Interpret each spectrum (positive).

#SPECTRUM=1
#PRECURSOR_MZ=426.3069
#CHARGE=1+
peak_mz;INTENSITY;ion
81.0702;45;C6H9+
87.0443;113;C4H7O2+
89.0599;113;C4H9O2+
97.0650;275;C6H9O+
97.1013;44;C7H13+
101.0599;248;C5H9O2+
115.0756;999;C6H11O2+
133.0862;81;
145.0862;295;C7H13O3+
173.1177;41;C9H17O3+
-> Best ion formula, uncertain: C20H44NO8+. RT 8.2 min.

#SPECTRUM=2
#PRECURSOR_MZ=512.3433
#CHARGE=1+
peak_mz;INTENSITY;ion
85.0651;41;C5H9O+
87.0443;47;C4H7O2+
97.0650;84;C6H9O+
101.0600;62;C5H9O2+
103.0756;164;C5H11O2+
115.0756;295;C6H11O2+
117.0912;61;C6H13O2+
131.0705;999;C6H11O3+
155.1433;44;C10H19O+
189.1125;64;C9H17O4+
-> Best ion formula, uncertain: C24H50NO10+. RT 8.2 min.

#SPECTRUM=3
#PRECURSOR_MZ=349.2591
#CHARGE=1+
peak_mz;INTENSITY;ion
81.0702;660;C6H9+
93.0701;264;C7H9+
95.0857;498;C7H11+
97.0650;331;C6H9O+
99.0806;564;C6H11O+
105.0701;262;C8H9+
107.0856;391;C8H11+
109.1014;313;C8H13+
115.0755;648;C6H11O2+
119.0857;314;C9H11+
121.1014;355;C9H13+
133.1013;325;
145.1015;280;C11H13+
147.1171;255;C11H15+
157.1226;999;C9H17O2+
285.1859;334;
313.2169;272;
331.1901;481;
-> Best ion formula, uncertain: C18H37O6+. A better scan would help confirm this. RT 8.3 min.

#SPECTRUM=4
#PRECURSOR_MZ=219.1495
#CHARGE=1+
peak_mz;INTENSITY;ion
83.0857;65;C6H11+
94.0652;752;C6H8N+
100.1121;54;C6H14N+
137.0711;419;C7H9N2O+ (C6H10 lost)
219.1497;999;C13H19N2O+ precursor
-> Likely 1-cyclohexyl-3-phenylurea, O=C(Nc1ccccc1)NC1CCCCC1 (C13H18N2O, [M+H]+). RT 8.4 min.
Ranked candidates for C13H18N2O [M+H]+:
- 0.76 1-cyclohexyl-3-phenylurea, O=C(Nc1ccccc1)NC1CCCCC1
- 0.24 something else

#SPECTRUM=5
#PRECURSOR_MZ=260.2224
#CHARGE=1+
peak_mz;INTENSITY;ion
88.0758;562;C4H10NO+
106.0864;999;C4H12NO2+ (piece *N(CCO)CCO)
199.1694;279;C12H23O2+ (C2H7NO lost)
242.2117;44;C14H28NO2+ (H2O lost)
260.2224;144;C14H30NO3+ precursor
-> Likely N,N-bis(2-hydroxyethyl)decanamide, CCCCCCCCCC(=O)N(CCO)CCO (C14H29NO3, [M+H]+). RT 8.3 min.
Ranked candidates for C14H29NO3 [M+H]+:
- 0.77 N,N-bis(2-hydroxyethyl)decanamide, CCCCCCCCCC(=O)N(CCO)CCO
- 0.23 something else

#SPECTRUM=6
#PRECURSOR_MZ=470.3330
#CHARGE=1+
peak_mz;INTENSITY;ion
87.0443;534;C4H7O2+
89.0599;103;C4H9O2+
95.0857;41;C7H11+
103.0755;80;C5H11O2+
115.0755;56;C6H11O2+
117.0912;371;C6H13O2+
131.0705;577;C6H11O3+
133.0863;62;
145.0861;999;C7H13O3+
175.1332;131;C9H19O3+
203.1272;46;C10H19O4+
-> C22H48NO9+; most likely C22H44O9 as [M+NH4]+. No structure assigned. RT 8.4 min.

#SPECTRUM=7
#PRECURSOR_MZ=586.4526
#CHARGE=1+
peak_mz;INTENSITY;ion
87.0443;45;C4H7O2+
97.0649;46;C6H9O+
99.0806;55;C6H11O+
101.0963;48;C6H13O+
103.0390;82;C4H7O3+
103.0755;176;C5H11O2+
115.0755;320;C6H11O2+
117.0911;999;C6H13O2+
131.0704;628;C6H11O3+
175.1332;407;C9H19O3+
233.1749;127;C12H25O4+
541.3951;40;C27H57O10+ (C2H7N lost)
-> C29H64NO10+; most likely C29H60O10 as [M+NH4]+. No structure assigned. RT 8.4 min.
Ranked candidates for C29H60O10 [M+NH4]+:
- 0.35 CCOCC(C)OCC(C)OCC(C)OCC(C)OCC(C)OCC(C)OCC(C)OCC(C)OCC(C)O
- 0.27 CCOC(C)COC(C)COC(C)COC(C)COC(C)COC(C)COC(C)COC(C)COC(C)CO
- 0.38 something else

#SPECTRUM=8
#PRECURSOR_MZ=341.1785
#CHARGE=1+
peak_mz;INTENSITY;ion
81.0701;680;C6H9+
83.0858;405;C6H11+
93.0701;418;C7H9+
95.0857;846;C7H11+
105.0701;404;C8H9+
107.0493;888;C7H7O+
107.0857;551;C8H11+
109.1013;615;C8H13+
119.0857;478;C9H11+
121.0649;485;C8H9O+
121.1013;574;C9H13+
133.1013;425;
135.1169;402;C10H15+
147.0806;882;C10H11O+
161.0964;450;C11H13O+
185.0270;999;C8H9O3S+
323.1667;573;
341.1770;760;C18H29O4S+ precursor
-> Best ion formula, uncertain: C18H29O4S+. RT 8.3 min.

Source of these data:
Source given for the study: environmental samples
MS platform: Q Exactive
Material: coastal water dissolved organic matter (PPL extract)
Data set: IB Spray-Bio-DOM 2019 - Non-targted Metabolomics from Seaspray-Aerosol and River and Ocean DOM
